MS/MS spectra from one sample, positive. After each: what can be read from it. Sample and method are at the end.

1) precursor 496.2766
strong (>30%): 129.103 [C6H13N2O+] 70.066 [C4H8N+] 72.082 [C4H10N+] 86.097 [C5H12N+]
medium (5-30%): 337.188 [C16H25N4O4+] 209.093 [C10H13N2O3+] 116.071 [C5H10NO2+] 140.071 [C7H10NO2+] 157.098 [C7H13N2O2+] 110.072 [C5H8N3+] 268.130 [C12H18N3O4+] 81.034 [C5H5O+] 177.055 [C10H9O3+] 120.081 [C8H10N+] 132.103 [C6H14NO2+] 478.156 213.124 [C10H17N2O3+] 156.077 [C6H10N3O2+]
Best ion formula, uncertain: C23H38N5O7+. (p = 0.57). Observed at 8.4 min.

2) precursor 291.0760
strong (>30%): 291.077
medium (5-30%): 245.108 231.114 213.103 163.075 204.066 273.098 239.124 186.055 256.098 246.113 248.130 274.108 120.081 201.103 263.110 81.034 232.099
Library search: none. No formula scored well. Fragments with one fitting formula: 120.081 C8H10N+, 81.034 C5H5O+. Observed at 8.4 min.

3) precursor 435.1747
strong (>30%): 177.055 [C10H9O3+] 70.066 [C4H8N+] 86.097 [C5H12N+] 166.054 [C11H6N2+•]
medium (5-30%): 417.150 264.123 241.119 [C11H17N2O4+] 72.082 [C4H10N+] 245.114 [C10H17N2O5+] 246.115 120.081 [C8H10N+] 394.107 167.056 116.071 [C5H10NO2+] 213.125 [C10H17N2O3+] 233.081 [C13H13O4+] 84.045 [C4H6NO+] 280.143 [C14H20N2O4+•]
Best ion formula, uncertain: C21H27N2O8+. This scan alone may not settle the call. (p = 0.54). Observed at 8.4 min.

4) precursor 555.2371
strong (>30%): 70.066 [C4H8N+] 86.097 [C5H12N+]
medium (5-30%): 116.072 [C5H10NO2+] 72.082 [C4H10N+] 120.081 [C8H10N+] 537.203 [C29H32ClN3O5+•] 81.034 [C5H5O+] 313.157 84.045 [C4H6NO+] 177.056 [C10H9O3+] 110.072 [C5H8N3+] 215.139 [C10H19N2O3+] 213.124 [C10H17N2O3+] 214.119 [C9H16N3O3+] 136.076 [C8H10NO+] 156.078 [C6H10N3O2+] 173.093 [C7H13N2O3+] 128.071 [C6H10NO2+]
Best ion formula, uncertain: C29H36ClN4O5+. (p = 0.56). Observed at 8.4 min.

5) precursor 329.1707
strong (>30%): 86.097 [C5H12N+] 158.118 [C8H16NO2+] 144.103 [C7H14NO2+] 72.082 [C4H10N+] 70.066 [C4H8N+] 311.134 312.155 301.085 81.034 [C5H5O+] 120.081 [C8H10N+] 301.143 219.114 [C12H15N2O2+] 227.071 283.137
medium (5-30%): 283.165 [C14H23N2O4+ (loss of CH2O2)] 285.113 170.081 [C8H12NO3+] 116.071 [C5H10NO2+]
Best ion formula, uncertain: C15H25N2O6+. (p = 0.81). Observed at 8.4 min.

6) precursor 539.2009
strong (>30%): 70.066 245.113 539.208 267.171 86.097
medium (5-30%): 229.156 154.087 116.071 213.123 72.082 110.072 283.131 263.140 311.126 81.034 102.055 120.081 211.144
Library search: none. No formula scored well. Fragments with one fitting formula: 154.087 C8H12NO2+, 120.081 C8H10N+, 116.071 C5H10NO2+, 110.072 C5H8N3+, 102.055 C4H8NO2+, 86.097 C5H12N+, 81.034 C5H5O+, 72.082 C4H10N+, 70.066 C4H8N+. Observed at 8.4 min.

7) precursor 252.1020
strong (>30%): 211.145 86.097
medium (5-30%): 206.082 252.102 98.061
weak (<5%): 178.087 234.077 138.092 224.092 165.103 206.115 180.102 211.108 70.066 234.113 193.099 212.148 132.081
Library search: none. No formula scored well. Fragments with one fitting formula: 98.061 C5H8NO+, 86.097 C5H12N+. Observed at 8.4 min.

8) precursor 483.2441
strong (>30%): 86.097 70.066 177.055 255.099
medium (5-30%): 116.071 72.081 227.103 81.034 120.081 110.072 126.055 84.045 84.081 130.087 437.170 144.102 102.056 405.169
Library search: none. No formula scored well. Fragments with one fitting formula: 130.087 C6H12NO2+, 126.055 C6H8NO2+, 120.081 C8H10N+, 116.071 C5H10NO2+, 110.072 C5H8N3+, 102.056 C4H8NO2+, 86.097 C5H12N+, 84.081 C5H10N+, 84.045 C4H6NO+, 81.034 C5H5O+, 72.081 C4H10N+, 70.066 C4H8N+. Observed at 8.5 min.

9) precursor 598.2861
strong (>30%): 70.066 [C4H8N+] 86.097 [C5H12N+]
medium (5-30%): 245.113 [C8H15N5O4+•] 116.071 [C5H10NO2+] 120.081 [C8H10N+] 84.045 [C4H6NO+] 110.072 [C5H8N3+] 263.139 209.092 [C10H13N2O3+] 244.129 [C10H18N3O4+] 147.077 [C5H11N2O3+] 181.097 [C9H13N2O2+] 81.034 [C5H5O+] 177.055 [C10H9O3+] 72.082 [C4H10N+] 226.119 [C10H16N3O3+] 360.190 258.109 [C10H16N3O5+]
Best ion formula, uncertain: C30H40N5O8+. (p = 0.57). Observed at 8.6 min.

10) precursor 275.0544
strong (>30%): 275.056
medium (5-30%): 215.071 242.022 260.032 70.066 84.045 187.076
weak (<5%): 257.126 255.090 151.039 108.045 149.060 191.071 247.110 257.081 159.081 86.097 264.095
Likely calcium adduct ion: CaC8H15N2O6+. (p = 0.61). Observed at 8.6 min.

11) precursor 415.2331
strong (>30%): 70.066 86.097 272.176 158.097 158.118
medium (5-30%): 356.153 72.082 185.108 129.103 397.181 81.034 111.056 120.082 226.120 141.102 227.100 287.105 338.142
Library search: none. No formula scored well. Fragments with one fitting formula: 158.118 C8H16NO2+, 158.097 C11H12N+, 129.103 C6H13N2O+, 120.082 C8H10N+, 111.056 C5H7N2O+, 86.097 C5H12N+, 81.034 C5H5O+, 72.082 C4H10N+, 70.066 C4H8N+. Observed at 8.6 min.

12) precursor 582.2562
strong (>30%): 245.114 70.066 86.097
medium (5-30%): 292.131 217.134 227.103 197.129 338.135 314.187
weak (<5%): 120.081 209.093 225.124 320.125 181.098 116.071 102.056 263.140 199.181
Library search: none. No formula scored well. Fragments with one fitting formula: 86.097 C5H12N+, 70.066 C4H8N+. Observed at 8.6 min.

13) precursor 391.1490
strong (>30%): 226.071 [C10H12NO5+] 198.076 70.066 [C4H8N+] 86.097 [C5H12N+] 229.109 [C11H17O5+]
medium (5-30%): 120.082 [C8H10N+] 180.066 [C9H10NO3+] 81.034 [C5H5O+] 327.137 373.135 232.119 [C10H18NO5+] 254.082 [C15H12NO3+] 116.071 [C5H10NO2+] 247.144 211.097 [C11H15O4+] 178.087 [C10H12NO2+] 198.093 [C13H12NO+] 137.060 [C8H9O2+]
Best ion formula, uncertain: C19H23N2O7+. (p = 0.56). Observed at 8.6 min.

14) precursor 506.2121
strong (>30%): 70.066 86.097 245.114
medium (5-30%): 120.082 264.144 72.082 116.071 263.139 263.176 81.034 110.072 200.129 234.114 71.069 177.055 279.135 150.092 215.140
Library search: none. No formula scored well. Fragments with one fitting formula: 150.092 C9H12NO+, 120.082 C8H10N+, 116.071 C5H10NO2+, 110.072 C5H8N3+, 86.097 C5H12N+, 81.034 C5H5O+, 72.082 C4H10N+, 70.066 C4H8N+. Observed at 8.6 min.

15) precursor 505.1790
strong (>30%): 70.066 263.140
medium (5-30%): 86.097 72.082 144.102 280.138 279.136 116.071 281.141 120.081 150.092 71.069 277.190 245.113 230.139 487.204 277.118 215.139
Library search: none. No formula scored well. Fragments with one fitting formula: 150.092 C9H12NO+, 144.102 C7H14NO2+, 120.081 C8H10N+, 116.071 C5H10NO2+, 86.097 C5H12N+, 72.082 C4H10N+, 70.066 C4H8N+. Observed at 8.7 min.

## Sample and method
Source given for the study: cereal vinegar sediment (food)
Mass spectrometer: Q Exactive HF-X
Extract: 80% methanol
Method: positive mode, HSS T3, Q Exactive HF-X
Material: cereal vinegar sediment
Study: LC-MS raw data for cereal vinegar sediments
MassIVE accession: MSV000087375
